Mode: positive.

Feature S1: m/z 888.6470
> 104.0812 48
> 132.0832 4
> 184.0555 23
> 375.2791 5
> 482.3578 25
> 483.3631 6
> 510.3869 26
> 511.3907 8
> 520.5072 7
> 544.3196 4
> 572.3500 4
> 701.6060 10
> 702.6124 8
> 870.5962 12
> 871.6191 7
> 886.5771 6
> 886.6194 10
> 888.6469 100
Precursor loses NH3 to 871.6191. Fragments with one fitting formula: 104.0812 C3H10N3O+. RT 507 s.

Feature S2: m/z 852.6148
> 85.0715 8
> 99.0905 4
> 141.1423 8
> 184.0556 100
> 185.0599 7
> 407.2827 5
> 425.2968 9
> 428.3052 9
> 667.6041 97 "C45H79O3+"
> 668.6080 57 "C41H83NO3P+"
> 669.6044 18 "C41H81O6+"
> 723.5853 5 "C47H80O3P+"
> 789.4610 7
> 790.4805 4
> 791.4829 6
> 849.7185 6
> 850.6733 12
Tentative composition C48H87NO9P+. RT 514 s.

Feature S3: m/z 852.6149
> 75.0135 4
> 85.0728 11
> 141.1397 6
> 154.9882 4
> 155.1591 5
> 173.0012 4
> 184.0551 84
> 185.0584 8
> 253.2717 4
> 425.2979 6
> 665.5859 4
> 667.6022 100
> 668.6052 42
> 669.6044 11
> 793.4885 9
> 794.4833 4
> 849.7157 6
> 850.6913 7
Tentative composition C48H87NO9P+. RT 520 s.

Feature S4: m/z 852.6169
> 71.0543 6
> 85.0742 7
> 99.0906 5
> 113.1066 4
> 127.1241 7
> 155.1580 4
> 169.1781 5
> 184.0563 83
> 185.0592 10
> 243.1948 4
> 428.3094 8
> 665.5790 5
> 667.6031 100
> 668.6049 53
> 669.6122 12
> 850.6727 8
Tentative composition C48H87NO9P+. RT 517 s.

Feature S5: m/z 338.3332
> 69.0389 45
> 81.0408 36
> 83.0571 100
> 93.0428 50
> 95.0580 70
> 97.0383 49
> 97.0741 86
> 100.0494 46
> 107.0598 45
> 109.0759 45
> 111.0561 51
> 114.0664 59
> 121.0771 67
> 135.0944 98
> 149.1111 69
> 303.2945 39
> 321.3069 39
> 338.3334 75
Precursor loses NH3 to 321.3069, H2O + NH3 to 303.2945. Fragments with one fitting formula: 114.0664 C4H8N3O+, 109.0759 C6H9N2+, 107.0598 C6H7N2+. RT 523 s.

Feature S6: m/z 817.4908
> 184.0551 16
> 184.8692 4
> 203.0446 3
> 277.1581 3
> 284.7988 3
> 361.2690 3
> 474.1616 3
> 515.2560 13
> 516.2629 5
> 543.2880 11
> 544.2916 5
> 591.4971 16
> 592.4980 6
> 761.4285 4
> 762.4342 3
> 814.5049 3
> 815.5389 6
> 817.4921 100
Precursor loses C4H8 to 761.4285. RT 527 s.

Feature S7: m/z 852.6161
> 85.0733 9
> 99.0886 8
> 127.1242 6
> 141.1417 6
> 169.1794 6
> 184.0559 71
> 185.0598 5
> 426.3003 5 "C27H40NO3+"
> 428.3155 6 "C27H42NO3+"
> 551.2512 6
> 667.6025 100 "C45H79O3+"
> 668.6083 48
> 669.6082 12
> 685.4639 5
> 791.4775 35
> 792.4779 23
> 849.7224 5
> 850.6697 9
Tentative composition C48H87NO9P+. RT 511 s.

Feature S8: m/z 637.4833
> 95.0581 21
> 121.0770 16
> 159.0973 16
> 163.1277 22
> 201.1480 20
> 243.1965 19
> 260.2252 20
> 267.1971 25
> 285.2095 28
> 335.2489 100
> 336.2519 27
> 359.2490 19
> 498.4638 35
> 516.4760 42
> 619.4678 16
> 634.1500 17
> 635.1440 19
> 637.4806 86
Unassigned. RT 513 s.

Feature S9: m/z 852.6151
> 85.0728 10
> 127.1273 4
> 184.0552 84
> 185.0560 4
> 425.2995 5
> 428.3097 10
> 665.5828 4 "C38H82O6P+"
> 667.6040 100 "C45H79O3+"
> 668.6093 45
> 669.6089 10
> 723.5880 5
> 849.7153 6
> 850.6725 6
Tentative composition C48H87NO9P+. RT 516 s.

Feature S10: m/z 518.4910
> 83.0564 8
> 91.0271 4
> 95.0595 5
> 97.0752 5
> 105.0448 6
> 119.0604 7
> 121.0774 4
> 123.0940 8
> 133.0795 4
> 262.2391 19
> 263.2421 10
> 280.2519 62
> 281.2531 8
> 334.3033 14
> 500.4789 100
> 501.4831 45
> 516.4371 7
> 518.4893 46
Precursor loses H2O to 500.4789. Fragments with one fitting formula: 119.0604 C7H7N2+, 105.0448 C6H5N2+. RT 536 s.

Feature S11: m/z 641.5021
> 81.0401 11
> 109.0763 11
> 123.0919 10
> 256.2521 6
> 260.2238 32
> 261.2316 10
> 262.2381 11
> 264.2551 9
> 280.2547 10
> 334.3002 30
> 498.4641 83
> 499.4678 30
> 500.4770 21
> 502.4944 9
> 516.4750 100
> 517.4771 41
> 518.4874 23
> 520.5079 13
Fragments with one fitting formula: 123.0919 C7H11N2+, 109.0763 C6H9N2+. RT 512 s.

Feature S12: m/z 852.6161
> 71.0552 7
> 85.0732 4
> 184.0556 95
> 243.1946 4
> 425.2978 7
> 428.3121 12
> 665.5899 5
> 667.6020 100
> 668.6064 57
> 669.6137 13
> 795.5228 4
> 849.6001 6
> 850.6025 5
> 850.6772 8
Tentative composition C48H87NO9P+. RT 504 s.

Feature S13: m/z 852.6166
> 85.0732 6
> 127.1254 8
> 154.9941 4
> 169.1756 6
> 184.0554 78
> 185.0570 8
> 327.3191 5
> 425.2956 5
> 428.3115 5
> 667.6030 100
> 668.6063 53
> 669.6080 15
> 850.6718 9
Tentative composition C48H87NO9P+. RT 519 s.

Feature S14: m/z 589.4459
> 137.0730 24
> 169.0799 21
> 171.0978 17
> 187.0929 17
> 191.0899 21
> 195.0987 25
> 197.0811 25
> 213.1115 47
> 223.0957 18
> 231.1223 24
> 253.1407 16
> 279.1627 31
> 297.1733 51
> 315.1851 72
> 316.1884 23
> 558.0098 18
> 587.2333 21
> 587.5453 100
No annotation. RT 522 s.

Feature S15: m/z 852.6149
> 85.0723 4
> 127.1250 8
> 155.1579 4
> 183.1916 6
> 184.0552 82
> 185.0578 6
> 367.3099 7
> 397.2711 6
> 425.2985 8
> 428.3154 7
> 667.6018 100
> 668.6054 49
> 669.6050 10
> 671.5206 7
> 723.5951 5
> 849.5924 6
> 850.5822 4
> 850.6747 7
Tentative composition C48H87NO9P+. RT 505 s.

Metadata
Source: Sarcophyton glaucum
MS platform: maXis
Preparation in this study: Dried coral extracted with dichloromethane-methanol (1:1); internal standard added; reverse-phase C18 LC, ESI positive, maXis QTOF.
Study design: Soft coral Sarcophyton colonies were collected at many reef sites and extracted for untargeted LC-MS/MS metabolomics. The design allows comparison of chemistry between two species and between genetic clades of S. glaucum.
Material: soft coral tissue, dried
Latitude and longitude as deposited: 7.18 N, 134.36 E
Extract: dichloromethane-methanol (1:1)
Genotype: clade F
Method: C18 reverse phase, ESI positive, maXis
Project: Sarcophyton coral samples from Palau
Keywords: coral
